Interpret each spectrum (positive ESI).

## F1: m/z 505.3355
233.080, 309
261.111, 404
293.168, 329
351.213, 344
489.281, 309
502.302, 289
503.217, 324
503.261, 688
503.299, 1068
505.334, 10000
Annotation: Best ion formula, uncertain: C24H50NaO9+. Another ion of the same compound would help confirm this. RT 214 s.

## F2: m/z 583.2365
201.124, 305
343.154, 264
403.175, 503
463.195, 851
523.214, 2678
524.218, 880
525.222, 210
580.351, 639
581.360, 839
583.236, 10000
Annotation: Best ion formula, uncertain: C26H40NaO13+. A better scan would help confirm this. Confidence 0.76. RT 218 s.
Annotated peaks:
  403.175 C20H28NaO7+ (loss of C6H12O6)
  583.236 C26H40NaO13+ precursor

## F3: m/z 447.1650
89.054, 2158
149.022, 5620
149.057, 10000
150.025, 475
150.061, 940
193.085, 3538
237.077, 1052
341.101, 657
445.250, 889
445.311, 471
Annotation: Likely formula C23H26O9 ([M+H]+, ion C23H27O9+). Some main peaks are unassigned, so the spectrum may be mixed. RT 220 s.

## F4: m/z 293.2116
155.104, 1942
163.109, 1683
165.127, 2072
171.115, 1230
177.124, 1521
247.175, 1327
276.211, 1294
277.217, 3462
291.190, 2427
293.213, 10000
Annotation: Best ion formula, uncertain: C18H29O3+. RT 213 s.

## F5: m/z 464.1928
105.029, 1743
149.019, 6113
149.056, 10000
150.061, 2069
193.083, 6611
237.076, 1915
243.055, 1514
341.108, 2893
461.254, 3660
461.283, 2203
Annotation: Best ion formula, uncertain: C23H30NO9+. Another ion of the same compound would help confirm this. Some main peaks are unassigned, so the spectrum may be mixed. RT 220 s.

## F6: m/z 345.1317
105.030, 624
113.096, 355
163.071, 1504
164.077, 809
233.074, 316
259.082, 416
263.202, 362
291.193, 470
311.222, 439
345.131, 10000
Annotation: Best ion formula, uncertain: C19H21O6+. A better scan would help confirm this. RT 217 s.

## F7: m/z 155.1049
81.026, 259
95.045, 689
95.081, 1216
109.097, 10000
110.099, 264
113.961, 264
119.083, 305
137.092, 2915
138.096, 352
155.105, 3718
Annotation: Best ion formula, uncertain: C7H16NaO2+. Confidence 0.70. RT 215 s.
Annotated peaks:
  95.045 C4H8NaO+ (loss of C3H8O)
  137.092 C7H14NaO+ (loss of H2O)
  155.105 C7H16NaO2+ precursor

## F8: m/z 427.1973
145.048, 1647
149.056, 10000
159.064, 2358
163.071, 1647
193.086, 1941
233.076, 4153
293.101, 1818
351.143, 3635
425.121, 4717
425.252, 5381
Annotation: Best ion formula, uncertain: C25H28N2NaO3+. Another ion of the same compound would help confirm this. Confidence 0.84. RT 218 s.
Annotated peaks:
  149.056 C7H10NaO2+
  163.071 C8H12NaO2+
  193.086 C11H13O3+
  351.143 C22H20N2NaO+ (loss of C3H8O2)

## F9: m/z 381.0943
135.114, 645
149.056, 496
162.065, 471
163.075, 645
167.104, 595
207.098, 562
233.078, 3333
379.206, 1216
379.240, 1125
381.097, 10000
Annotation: No confident formula. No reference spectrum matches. RT 217 s.

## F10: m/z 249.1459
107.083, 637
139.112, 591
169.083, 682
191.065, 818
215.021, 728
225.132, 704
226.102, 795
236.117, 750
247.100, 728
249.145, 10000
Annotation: Ion formula C13H22NaO3+; adduct and structure open. Another ion of the same compound would help confirm this. RT 212 s.

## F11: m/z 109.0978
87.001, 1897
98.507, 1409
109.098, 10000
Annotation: Best ion formula, uncertain: C6H14Na+. May be an in-source fragment. RT 214 s.

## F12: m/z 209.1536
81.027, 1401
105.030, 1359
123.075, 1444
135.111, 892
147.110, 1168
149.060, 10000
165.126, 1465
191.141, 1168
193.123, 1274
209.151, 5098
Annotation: Best ion formula, uncertain: C13H21O2+. Some main peaks are unassigned, so the spectrum may be mixed. RT 213 s.

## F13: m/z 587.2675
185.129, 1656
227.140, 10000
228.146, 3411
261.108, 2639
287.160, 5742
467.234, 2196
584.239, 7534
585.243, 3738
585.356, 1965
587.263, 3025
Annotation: Ion formula C28H43O13+; adduct and structure open. Another ion of the same compound would help confirm this. Some main peaks are unassigned, so the spectrum may be mixed. RT 223 s.

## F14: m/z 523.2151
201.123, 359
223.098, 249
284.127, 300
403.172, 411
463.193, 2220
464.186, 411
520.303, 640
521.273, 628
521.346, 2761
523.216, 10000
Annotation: Best ion formula, uncertain: C24H36NaO11+. A better scan would help confirm this. RT 215 s.

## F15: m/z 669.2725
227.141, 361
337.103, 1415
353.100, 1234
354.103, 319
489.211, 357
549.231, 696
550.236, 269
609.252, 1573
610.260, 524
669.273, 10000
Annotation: Best ion formula, uncertain: C30H46NaO15+. Confidence 0.69. RT 224 s.
Annotated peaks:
  489.211 C24H34NaO9+ (loss of C6H12O6)
  669.273 C30H46NaO15+ precursor

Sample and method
Organism or sample type: Homo sapiens
Acquired on: maXis
Clinical group: healthy
Material: skin
Project: DrugMetabolism
Tags: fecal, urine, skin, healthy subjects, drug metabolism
